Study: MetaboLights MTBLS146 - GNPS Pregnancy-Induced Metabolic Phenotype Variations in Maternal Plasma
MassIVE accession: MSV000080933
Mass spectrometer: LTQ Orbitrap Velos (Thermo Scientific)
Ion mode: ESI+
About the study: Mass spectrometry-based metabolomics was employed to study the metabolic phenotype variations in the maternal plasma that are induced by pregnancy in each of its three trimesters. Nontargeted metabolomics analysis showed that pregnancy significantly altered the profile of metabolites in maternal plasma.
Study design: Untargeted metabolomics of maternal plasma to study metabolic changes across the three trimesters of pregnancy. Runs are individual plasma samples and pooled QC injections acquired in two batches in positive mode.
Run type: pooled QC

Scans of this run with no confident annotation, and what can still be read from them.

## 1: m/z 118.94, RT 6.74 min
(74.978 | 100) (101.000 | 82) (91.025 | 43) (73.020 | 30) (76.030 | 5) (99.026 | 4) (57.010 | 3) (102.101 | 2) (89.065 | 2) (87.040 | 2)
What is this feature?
Likely inorganic or metal-containing ion. This scan alone may not settle the call.

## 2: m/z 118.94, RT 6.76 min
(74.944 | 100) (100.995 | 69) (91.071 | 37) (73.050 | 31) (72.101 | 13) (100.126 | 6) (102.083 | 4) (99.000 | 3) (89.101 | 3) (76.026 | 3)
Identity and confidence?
Likely inorganic or metal-containing ion. This scan alone may not settle the call.

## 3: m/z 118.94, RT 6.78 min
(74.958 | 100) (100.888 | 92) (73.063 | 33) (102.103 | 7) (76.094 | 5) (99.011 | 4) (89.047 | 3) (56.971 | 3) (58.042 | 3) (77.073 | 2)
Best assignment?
Likely inorganic or metal-containing ion. This scan alone may not settle the call.

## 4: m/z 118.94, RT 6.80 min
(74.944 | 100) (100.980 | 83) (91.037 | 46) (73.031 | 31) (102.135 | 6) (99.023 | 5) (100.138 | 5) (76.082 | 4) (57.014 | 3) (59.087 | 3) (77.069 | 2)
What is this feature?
Likely inorganic or metal-containing ion. This scan alone may not settle the call.

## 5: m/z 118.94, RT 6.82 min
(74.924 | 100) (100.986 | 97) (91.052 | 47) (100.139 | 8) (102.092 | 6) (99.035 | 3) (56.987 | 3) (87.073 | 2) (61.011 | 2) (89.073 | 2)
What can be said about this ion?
Likely inorganic or metal-containing ion.

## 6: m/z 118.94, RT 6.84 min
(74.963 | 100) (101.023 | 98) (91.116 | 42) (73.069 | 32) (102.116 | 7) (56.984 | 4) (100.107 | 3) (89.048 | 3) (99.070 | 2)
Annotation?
Likely inorganic or metal-containing ion. This scan alone may not settle the call.

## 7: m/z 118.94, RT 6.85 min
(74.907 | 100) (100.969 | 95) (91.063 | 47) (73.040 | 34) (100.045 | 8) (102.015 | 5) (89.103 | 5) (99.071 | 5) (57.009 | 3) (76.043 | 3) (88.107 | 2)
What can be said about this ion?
Likely inorganic or metal-containing ion. This scan alone may not settle the call.

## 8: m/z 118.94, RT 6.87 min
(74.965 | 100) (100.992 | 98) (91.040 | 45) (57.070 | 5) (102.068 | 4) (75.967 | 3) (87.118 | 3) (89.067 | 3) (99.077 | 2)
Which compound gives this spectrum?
Likely inorganic or metal-containing ion. This scan alone may not settle the call.

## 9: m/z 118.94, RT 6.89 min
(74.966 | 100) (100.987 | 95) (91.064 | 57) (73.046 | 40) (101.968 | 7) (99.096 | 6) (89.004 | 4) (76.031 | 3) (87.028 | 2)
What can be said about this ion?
Likely inorganic or metal-containing ion. This scan alone may not settle the call.

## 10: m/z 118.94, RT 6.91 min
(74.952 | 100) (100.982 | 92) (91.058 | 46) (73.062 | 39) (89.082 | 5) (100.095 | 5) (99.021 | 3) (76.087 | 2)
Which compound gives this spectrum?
Likely inorganic or metal-containing ion. This scan alone may not settle the call.

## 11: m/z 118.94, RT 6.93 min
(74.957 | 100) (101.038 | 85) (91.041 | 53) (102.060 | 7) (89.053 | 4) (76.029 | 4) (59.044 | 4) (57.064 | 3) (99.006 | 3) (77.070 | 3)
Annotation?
Likely inorganic or metal-containing ion. This scan alone may not settle the call.

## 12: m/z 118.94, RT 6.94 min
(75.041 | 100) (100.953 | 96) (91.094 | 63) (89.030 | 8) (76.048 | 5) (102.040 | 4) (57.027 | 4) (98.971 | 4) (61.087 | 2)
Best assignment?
Likely inorganic or metal-containing ion. This scan alone may not settle the call.

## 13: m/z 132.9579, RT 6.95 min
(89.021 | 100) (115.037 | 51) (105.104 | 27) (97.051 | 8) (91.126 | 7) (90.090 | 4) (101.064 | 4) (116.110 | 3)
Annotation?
Likely inorganic or metal-containing ion. This scan alone may not settle the call.

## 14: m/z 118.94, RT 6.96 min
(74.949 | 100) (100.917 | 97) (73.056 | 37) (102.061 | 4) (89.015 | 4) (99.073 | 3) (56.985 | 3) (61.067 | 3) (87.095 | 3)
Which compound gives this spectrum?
Likely inorganic or metal-containing ion. This scan alone may not settle the call.

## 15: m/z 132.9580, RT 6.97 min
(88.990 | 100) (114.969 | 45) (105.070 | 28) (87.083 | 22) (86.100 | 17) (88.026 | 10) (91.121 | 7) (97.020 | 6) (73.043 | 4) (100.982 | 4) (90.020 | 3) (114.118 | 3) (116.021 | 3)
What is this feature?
Likely inorganic or metal-containing ion. This scan alone may not settle the call.

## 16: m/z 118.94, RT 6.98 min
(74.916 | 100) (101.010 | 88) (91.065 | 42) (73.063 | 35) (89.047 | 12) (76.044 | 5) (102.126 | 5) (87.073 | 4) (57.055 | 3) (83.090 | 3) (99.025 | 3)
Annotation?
Likely inorganic or metal-containing ion. This scan alone may not settle the call.
